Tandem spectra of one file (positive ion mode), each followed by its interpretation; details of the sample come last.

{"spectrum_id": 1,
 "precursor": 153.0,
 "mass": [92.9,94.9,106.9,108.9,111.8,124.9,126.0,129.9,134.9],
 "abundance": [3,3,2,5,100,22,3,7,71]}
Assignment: Likely inorganic or metal-containing ion. (p = 0.65). It comes off at 1.5 min.

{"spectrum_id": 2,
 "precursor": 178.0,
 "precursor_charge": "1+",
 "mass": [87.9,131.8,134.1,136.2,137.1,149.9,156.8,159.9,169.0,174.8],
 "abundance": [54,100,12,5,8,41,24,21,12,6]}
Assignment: Likely inorganic or metal-containing ion. (p = 0.65). It comes off at 1.2 min.

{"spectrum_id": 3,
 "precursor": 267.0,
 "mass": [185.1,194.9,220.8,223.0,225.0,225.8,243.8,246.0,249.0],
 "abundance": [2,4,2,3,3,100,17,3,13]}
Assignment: Likely inorganic or metal-containing ion. (p = 0.65). It comes off at 1.1 min.

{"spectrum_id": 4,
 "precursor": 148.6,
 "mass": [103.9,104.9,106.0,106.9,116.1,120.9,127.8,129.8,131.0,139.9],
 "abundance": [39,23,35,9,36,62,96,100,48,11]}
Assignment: Likely inorganic or metal-containing ion. (p = 0.65). It comes off at 3.1 min.

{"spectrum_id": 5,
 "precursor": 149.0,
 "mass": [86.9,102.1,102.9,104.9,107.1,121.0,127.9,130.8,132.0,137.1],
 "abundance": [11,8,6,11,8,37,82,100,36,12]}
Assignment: Likely inorganic or metal-containing ion. (p = 0.65). It comes off at 0.5 min.

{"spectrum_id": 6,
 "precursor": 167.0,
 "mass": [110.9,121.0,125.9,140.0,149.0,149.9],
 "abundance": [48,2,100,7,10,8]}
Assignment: Likely inorganic or metal-containing ion. (p = 0.65). It comes off at 2.5 min.

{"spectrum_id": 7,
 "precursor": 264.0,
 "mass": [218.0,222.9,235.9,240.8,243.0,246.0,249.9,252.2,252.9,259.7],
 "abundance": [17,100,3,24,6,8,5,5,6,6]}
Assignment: Likely inorganic or metal-containing ion. (p = 0.65). It comes off at 1.2 min.

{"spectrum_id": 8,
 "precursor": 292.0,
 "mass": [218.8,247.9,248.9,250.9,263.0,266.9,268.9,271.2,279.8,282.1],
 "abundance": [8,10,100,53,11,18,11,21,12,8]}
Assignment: Likely inorganic or metal-containing ion. (p = 0.65). It comes off at 1.2 min.

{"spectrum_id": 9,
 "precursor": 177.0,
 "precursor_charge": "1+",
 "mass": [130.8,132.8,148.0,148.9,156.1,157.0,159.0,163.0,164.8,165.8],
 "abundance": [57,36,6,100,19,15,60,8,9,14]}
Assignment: Likely inorganic or metal-containing ion. (p = 0.65). It comes off at 1.2 min.

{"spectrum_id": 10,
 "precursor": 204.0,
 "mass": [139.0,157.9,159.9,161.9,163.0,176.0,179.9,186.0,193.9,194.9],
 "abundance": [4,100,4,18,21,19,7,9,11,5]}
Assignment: Likely inorganic or metal-containing ion. (p = 0.65). It comes off at 1.2 min.

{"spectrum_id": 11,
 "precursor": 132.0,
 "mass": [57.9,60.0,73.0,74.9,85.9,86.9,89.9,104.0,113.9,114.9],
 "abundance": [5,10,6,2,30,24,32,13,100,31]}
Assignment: Likely inorganic or metal-containing ion. (p = 0.65). It comes off at 1.4 min.

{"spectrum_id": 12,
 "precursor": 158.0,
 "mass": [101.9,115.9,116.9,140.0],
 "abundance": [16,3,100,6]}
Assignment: Likely inorganic or metal-containing ion. (p = 0.65). It comes off at 2.2 min.

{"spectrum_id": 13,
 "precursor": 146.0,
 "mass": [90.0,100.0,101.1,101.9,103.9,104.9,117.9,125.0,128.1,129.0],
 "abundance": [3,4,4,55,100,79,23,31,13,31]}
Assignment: Likely inorganic or metal-containing ion. (p = 0.65). It comes off at 1.1 min.

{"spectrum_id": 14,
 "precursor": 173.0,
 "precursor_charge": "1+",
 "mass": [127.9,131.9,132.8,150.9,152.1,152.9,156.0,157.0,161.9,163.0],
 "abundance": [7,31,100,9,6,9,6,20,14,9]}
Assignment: Likely inorganic or metal-containing ion. (p = 0.65). It comes off at 1.1 min.

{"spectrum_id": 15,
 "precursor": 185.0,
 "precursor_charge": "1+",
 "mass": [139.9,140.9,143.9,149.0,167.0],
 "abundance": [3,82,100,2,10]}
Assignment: Likely inorganic or metal-containing ion. (p = 0.65). It comes off at 0.2 min.

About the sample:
Source given for the study: sea water
Mass spectrometer: TSQ Vantage (Thermo Scientific)
Setting: coastal bay, surface water
Method: reverse phase LC, TSQ Vantage SRM, ESI
Material: surface seawater
Title: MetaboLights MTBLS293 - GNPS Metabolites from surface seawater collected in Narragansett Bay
